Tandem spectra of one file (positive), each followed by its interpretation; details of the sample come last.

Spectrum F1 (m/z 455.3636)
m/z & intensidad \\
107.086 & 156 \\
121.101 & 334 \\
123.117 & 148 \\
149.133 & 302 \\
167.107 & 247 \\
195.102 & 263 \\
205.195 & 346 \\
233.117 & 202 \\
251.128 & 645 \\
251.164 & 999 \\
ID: Fragments with one fitting formula: 149.133 C11H17+, 123.117 C9H15+, 107.086 C8H11+. Formula: undetermined. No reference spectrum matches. Eluted at 382 s.

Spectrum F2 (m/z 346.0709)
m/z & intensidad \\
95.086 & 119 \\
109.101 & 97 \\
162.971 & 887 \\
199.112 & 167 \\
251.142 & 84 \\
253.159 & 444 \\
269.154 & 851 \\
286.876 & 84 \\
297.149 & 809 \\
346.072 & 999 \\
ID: Fragments with one fitting formula: 109.101 C8H13+, 95.086 C7H11+. Formula: undetermined. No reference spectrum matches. Eluted at 300 s.

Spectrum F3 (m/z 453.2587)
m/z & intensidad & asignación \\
81.070 & 155 & C6H9+ \\
83.086 & 93 & C6H11+ \\
95.086 & 255 & C7H11+ \\
98.984 & 84 & H4O4P+ \\
109.101 & 122 & C8H13+ \\
119.086 & 80 & C9H11+ \\
123.117 & 86 & C9H15+ \\
155.011 & 400 & C3H8O5P+ \\
299.258 & 999 & C18H35O3+ \\
435.243 & 89 &  \\
ID: Best ion formula, uncertain: C21H42O8P+. (p = 0.70). Eluted at 297 s.

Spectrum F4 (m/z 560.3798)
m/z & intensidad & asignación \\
85.101 & 141 & C6H13+ \\
87.044 & 566 & C4H7O2+ \\
89.060 & 170 & C4H9O2+ \\
103.039 & 999 & C4H7O3+ \\
121.065 & 223 & C8H9O+ \\
131.070 & 327 & C6H11O3+ \\
135.081 & 137 & C9H11O+ \\
165.091 & 185 & C10H13O2+ \\
175.097 & 119 & C8H15O4+ \\
291.232 & 191 & C19H31O2+ \\
ID: Tentatively CCCCCCCCCc1ccc(OCCOCCOCCOCCOCCOCCOCC(=O)O)cc1 or a related isomer (C29H50O9, [M+NH4]+). (p = 0.52). Eluted at 322 s.
Ranked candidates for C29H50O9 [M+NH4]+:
- CCCCCCCCCc1ccc(OCCOCCOCCOCCOCCOCCOCC(=O)O)cc1, p=0.36
- CCC(C)CCC(CC)c1ccc(OCCOCCOCCOCCOCCOCCOCC(=O)O)cc1, p=0.08
- other, p=0.56

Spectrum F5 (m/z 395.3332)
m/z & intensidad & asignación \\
81.070 & 141 & C6H9+ \\
83.086 & 108 & C6H11+ \\
95.085 & 177 & C7H11+ \\
97.101 & 46 & C7H13+ \\
109.101 & 158 & C8H13+ \\
123.117 & 130 & C9H15+ \\
135.117 & 51 & C10H15+ \\
137.133 & 50 & C10H17+ \\
345.352 & 33 &  \\
395.334 & 999 & C28H43O+ (precursor) \\
ID: Best ion formula, uncertain: C28H43O+. This spectrum alone may not be enough to confirm it. (p = 0.69). Eluted at 377 s.

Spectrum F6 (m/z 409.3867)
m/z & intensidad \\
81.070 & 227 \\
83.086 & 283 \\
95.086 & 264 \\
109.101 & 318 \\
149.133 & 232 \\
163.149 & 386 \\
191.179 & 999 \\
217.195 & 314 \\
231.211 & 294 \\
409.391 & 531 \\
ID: Fragments with one fitting formula: 163.149 C12H19+, 149.133 C11H17+, 109.101 C8H13+, 95.086 C7H11+, 83.086 C6H11+, 81.070 C6H9+. Formula: undetermined. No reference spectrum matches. Eluted at 369 s.

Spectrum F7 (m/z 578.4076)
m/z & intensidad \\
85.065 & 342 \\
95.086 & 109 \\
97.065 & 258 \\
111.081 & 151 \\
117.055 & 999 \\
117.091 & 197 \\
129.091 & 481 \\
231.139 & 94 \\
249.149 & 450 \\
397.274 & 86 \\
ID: Candidate ion formulas, none certain: C33H56NO7+ (score 0.52, explains 93%). If C33H56NO7+: assigned ions: 249.149 C15H21O3+, 231.139 C15H19O2+, 129.091 C7H13O2+, 117.091 C6H13O2+, 117.055 C5H9O3+, 111.081 C7H11O+, 97.065 C6H9O+, 95.086 C7H11+, 85.065 C5H9O+. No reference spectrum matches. Eluted at 327 s.

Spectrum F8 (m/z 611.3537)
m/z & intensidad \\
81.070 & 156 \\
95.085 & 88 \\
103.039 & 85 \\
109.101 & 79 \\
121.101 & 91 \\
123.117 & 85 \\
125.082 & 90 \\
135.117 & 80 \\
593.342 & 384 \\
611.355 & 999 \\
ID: Mass differences fit H2O to 593.342. Fragments with one fitting formula: 135.117 C10H15+, 123.117 C9H15+, 109.101 C8H13+, 103.039 C4H7O3+, 95.085 C7H11+, 81.070 C6H9+. Formula: undetermined. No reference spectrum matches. Eluted at 336 s.

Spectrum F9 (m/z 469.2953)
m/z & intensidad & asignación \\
81.070 & 139 & C6H9+ \\
95.086 & 232 & C7H11+ \\
98.984 & 716 & H4O4P+ \\
104.107 & 724 &  \\
105.110 & 223 &  \\
109.101 & 213 & C8H13+ \\
173.021 & 329 & C3H10O6P+ \\
211.060 & 250 & C10H11O5+ \\
249.112 & 999 & C14H17O4+ \\
451.278 & 214 &  \\
ID: A weak lead: LPG O-16:1, C22H45O8P, [M+H]+. This scan alone may not settle the call. (p = 0.51). Eluted at 300 s.

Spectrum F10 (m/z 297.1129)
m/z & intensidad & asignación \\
107.086 & 15 & C8H11+ \\
133.065 & 31 & C9H9O+ \\
232.929 & 40 &  \\
237.127 & 11 &  \\
250.939 & 25 &  \\
253.087 & 11 & C16H13O3+ (loss of C2H4O) \\
267.066 & 25 & C16H11O4+ (loss of C2H6) \\
282.089 & 253 & C17H14O4+• \\
282.125 & 82 &  \\
297.113 & 999 & C18H17O4+ (precursor) \\
ID: Likely formula C18H16O4 ([M+H]+, ion C18H17O4+). (p = 0.89). Eluted at 285 s.

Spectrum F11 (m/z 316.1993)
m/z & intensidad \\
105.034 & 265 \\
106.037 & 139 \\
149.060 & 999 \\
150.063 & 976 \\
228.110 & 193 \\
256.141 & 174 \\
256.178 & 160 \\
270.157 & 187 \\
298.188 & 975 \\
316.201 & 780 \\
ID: Best ion formula, uncertain: C20H27O3+. The selected precursor is its M+1 isotope peak. Eluted at 299 s.

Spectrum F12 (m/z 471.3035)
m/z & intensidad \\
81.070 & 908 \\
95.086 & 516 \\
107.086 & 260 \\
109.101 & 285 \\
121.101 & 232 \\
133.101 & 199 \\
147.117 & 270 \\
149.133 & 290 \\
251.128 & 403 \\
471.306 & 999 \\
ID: Fragments with one fitting formula: 149.133 C11H17+, 147.117 C11H15+, 133.101 C10H13+, 109.101 C8H13+, 107.086 C8H11+, 95.086 C7H11+, 81.070 C6H9+. Formula: undetermined. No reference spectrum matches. Eluted at 332 s.

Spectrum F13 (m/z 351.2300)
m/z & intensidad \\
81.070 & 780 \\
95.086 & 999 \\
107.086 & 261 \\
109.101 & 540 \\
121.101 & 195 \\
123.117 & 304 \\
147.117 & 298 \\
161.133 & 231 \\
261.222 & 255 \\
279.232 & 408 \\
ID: Fragments with one fitting formula: 161.133 C12H17+, 147.117 C11H15+, 123.117 C9H15+, 109.101 C8H13+, 107.086 C8H11+, 95.086 C7H11+, 81.070 C6H9+. Candidate ion formulas, none certain: C24H31O2+ (score 0.33, explains 100%). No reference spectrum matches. Eluted at 277 s.

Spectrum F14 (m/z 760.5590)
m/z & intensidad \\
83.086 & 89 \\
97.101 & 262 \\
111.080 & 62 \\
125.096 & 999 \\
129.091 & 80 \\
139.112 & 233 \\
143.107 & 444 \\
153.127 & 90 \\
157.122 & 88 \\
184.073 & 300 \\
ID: Fragments with one fitting formula: 97.101 C7H13+, 83.086 C6H11+. Formula: undetermined. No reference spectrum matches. Eluted at 366 s.

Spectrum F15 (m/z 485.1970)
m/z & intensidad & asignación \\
131.049 & 114 & C9H7O+ \\
161.096 & 60 & C11H13O+ \\
189.055 & 999 & C11H9O3+ \\
203.070 & 255 & C12H11O3+ \\
255.102 & 96 & C16H15O3+ \\
269.117 & 52 & C17H17O3+ \\
283.133 & 171 & C18H19O3+ \\
377.102 & 52 & C22H17O6+ \\
467.319 & 54 &  \\
485.197 & 51 & C30H29O6+ (precursor) \\
ID: Likely formula C30H28O6 ([M+H]+, ion C30H29O6+). Class: Coumarins and derivatives. (p = 0.71). Eluted at 320 s.
Ranked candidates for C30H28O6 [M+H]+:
- Thamnosin, COc1cc2oc(=O)ccc2cc1C=CC1(C)CCC(C)=CC1c1cc2ccc(=O)oc2cc1OC, p=0.07
- C=C(C)C1C(c2c(OC)ccc3ccc(=O)oc23)C=C(C)CC1c1c(OC)ccc2ccc(=O)oc12, p=0.04
- COc1ccc2ccc(=O)oc2c1C=CC1(C)CCC(C)=CC1c1c(OC)ccc2ccc(=O)oc12, p=0.04
- other, p=0.85

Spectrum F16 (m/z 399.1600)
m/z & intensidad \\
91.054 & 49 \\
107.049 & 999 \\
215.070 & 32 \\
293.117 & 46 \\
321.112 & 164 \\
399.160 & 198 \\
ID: Mass differences fit C6H6 to 321.112. Candidate ion formulas, none certain: C26H23O4+ (score 0.49, explains 100%). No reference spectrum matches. Eluted at 294 s.

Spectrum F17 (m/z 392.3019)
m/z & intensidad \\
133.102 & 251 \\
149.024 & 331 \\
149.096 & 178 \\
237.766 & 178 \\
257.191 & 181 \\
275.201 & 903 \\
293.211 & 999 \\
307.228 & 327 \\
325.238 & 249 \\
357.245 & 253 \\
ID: Fragments with one fitting formula: 133.102 C10H13+. Formula: undetermined. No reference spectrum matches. Eluted at 297 s.

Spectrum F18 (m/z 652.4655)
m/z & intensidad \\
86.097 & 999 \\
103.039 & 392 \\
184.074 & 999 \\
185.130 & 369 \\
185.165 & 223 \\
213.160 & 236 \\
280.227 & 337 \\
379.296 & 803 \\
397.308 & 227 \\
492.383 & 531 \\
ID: Fragments with one fitting formula: 103.039 C4H7O3+, 86.097 C5H12N+. Formula: undetermined. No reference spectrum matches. Eluted at 318 s.

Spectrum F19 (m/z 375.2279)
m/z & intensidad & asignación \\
214.123 & 47 & C14H16NO+ \\
240.139 & 42 & C16H18NO+ \\
242.118 & 248 & C15H16NO2+ \\
246.186 & 80 & C16H24NO+ \\
256.134 & 97 & C16H18NO2+ \\
284.128 & 94 &  \\
298.180 & 95 & C19H24NO2+ (loss of C2H7NO2) \\
301.155 & 128 & C17H21N2O3+ (loss of C4H10O) \\
326.175 & 56 & C20H24NO3+ (loss of CH7NO) \\
343.202 & 999 & C20H27N2O3+ (loss of CH4O) \\
ID: Likely formula C21H30N2O4 ([M+H]+, ion C21H31N2O4+). (p = 0.84). Eluted at 245 s.

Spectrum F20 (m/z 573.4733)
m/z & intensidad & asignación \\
81.070 & 440 & C6H9+ \\
83.086 & 333 & C6H11+ \\
95.086 & 496 & C7H11+ \\
97.101 & 497 & C7H13+ \\
121.101 & 437 &  \\
135.117 & 476 & C10H15+ \\
217.195 & 908 & C16H25+ \\
235.206 & 999 & C16H27O+ \\
253.216 & 621 & C16H29O2+ \\
285.242 & 441 & C17H33O3+ \\
ID: Likely formula C33H64O7 ([M+H]+, ion C33H65O7+). (p = 0.78). Eluted at 329 s.

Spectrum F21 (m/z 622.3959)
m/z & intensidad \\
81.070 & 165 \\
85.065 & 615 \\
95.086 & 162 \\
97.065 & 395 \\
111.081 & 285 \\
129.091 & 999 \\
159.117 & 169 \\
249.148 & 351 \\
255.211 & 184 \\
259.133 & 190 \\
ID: Fragments with one fitting formula: 159.117 C12H15+, 95.086 C7H11+, 81.070 C6H9+. Formula: undetermined. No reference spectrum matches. Eluted at 319 s.

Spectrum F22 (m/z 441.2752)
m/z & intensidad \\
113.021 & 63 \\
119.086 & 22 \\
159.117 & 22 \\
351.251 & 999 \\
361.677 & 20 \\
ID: Candidate ion formulas, none certain: C22H43NaO5P+ (score 0.12, explains 82%). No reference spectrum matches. Eluted at 269 s.

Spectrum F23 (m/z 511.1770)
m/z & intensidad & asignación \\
95.086 & 404 & C7H11+ \\
109.102 & 279 & C8H13+ \\
121.101 & 307 &  \\
135.117 & 266 & C10H15+ \\
321.111 & 288 & C20H17O4+ \\
339.290 & 573 &  \\
357.077 & 999 & C22H13O5+ \\
461.139 & 363 & C30H21O5+ (loss of CH6O2) \\
479.149 & 312 & C30H23O6+ (loss of CH4O) \\
493.164 & 464 & C31H25O6+ (loss of H2O) \\
ID: Likely formula C31H26O7 ([M+H]+, ion C31H27O7+). This scan alone may not settle the call. (p = 0.85). Eluted at 320 s.

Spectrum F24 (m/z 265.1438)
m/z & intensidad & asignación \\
95.086 & 32 & C7H11+ \\
121.101 & 27 &  \\
139.112 & 95 & C9H15O+ \\
149.096 & 159 & C10H13O+ \\
165.091 & 27 & C10H13O2+ \\
193.086 & 170 & C11H13O3+ (loss of C4H8O) \\
233.118 & 75 & C14H17O3+ (loss of CH4O) \\
247.076 & 70 &  \\
247.169 & 58 &  \\
265.143 & 999 & C15H21O4+ (precursor) \\
ID: Likely formula C15H20O4 ([M+H]+, ion C15H21O4+). (p = 0.77). Eluted at 270 s.

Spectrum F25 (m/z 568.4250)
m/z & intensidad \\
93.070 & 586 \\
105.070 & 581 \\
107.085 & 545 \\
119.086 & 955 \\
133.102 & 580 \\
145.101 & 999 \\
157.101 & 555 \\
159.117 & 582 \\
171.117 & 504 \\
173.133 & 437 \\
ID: Fragments with one fitting formula: 173.133 C13H17+, 171.117 C13H15+, 159.117 C12H15+, 157.101 C12H13+, 145.101 C11H13+, 133.102 C10H13+, 119.086 C9H11+, 107.085 C8H11+, 105.070 C8H9+, 93.070 C7H9+. Candidate ion formulas, none certain: C32H58NO7+ (score 0.08, explains 95%). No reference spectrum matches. Eluted at 361 s.

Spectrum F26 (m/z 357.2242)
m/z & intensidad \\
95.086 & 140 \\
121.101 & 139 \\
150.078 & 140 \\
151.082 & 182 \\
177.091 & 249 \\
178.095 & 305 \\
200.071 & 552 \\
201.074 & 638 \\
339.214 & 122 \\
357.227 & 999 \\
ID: Mass differences fit H2O to 339.214. Fragments with one fitting formula: 95.086 C7H11+. Formula: undetermined. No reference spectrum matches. Eluted at 321 s.

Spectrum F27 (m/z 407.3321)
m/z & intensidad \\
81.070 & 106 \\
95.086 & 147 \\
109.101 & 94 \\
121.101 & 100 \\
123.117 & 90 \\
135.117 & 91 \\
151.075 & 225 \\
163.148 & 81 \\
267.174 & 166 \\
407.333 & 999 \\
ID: Fragments with one fitting formula: 163.148 C12H19+, 135.117 C10H15+, 123.117 C9H15+, 109.101 C8H13+, 95.086 C7H11+, 81.070 C6H9+. Formula: undetermined. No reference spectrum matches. Eluted at 376 s.

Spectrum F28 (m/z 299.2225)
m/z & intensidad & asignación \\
81.070 & 535 & C6H9+ \\
97.101 & 547 & C7H13+ \\
114.103 & 557 &  \\
121.101 & 718 &  \\
125.096 & 695 & C8H13O+ \\
139.112 & 521 & C9H15O+ \\
240.233 & 999 &  \\
249.185 & 910 & C16H25O2+ (loss of CH6O2) \\
267.196 & 889 & C16H27O3+ (loss of CH4O) \\
282.254 & 876 &  \\
ID: Best ion formula, uncertain: C17H31O4+. (p = 0.89). Eluted at 243 s.

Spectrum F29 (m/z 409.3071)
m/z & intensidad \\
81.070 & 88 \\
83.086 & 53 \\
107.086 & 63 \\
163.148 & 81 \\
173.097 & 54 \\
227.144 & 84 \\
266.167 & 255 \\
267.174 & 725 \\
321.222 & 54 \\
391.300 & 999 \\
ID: Fragments with one fitting formula: 163.148 C12H19+, 107.086 C8H11+, 83.086 C6H11+, 81.070 C6H9+. Formula: undetermined. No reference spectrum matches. Eluted at 362 s.

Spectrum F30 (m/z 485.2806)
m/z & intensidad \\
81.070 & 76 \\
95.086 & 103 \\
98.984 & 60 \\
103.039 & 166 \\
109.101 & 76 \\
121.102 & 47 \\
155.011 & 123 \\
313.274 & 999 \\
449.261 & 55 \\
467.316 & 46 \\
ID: Fragments with one fitting formula: 109.101 C8H13+, 103.039 C4H7O3+, 95.086 C7H11+, 81.070 C6H9+. Formula: undetermined. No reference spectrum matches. Eluted at 309 s.

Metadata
Organisms in the study include: Pseudomonas, Bacillus, Melon
Instrument: Q Exactive
Run details: treatment: Pseudomonas 3610; material: soil
Title: bacterized plants
Accession: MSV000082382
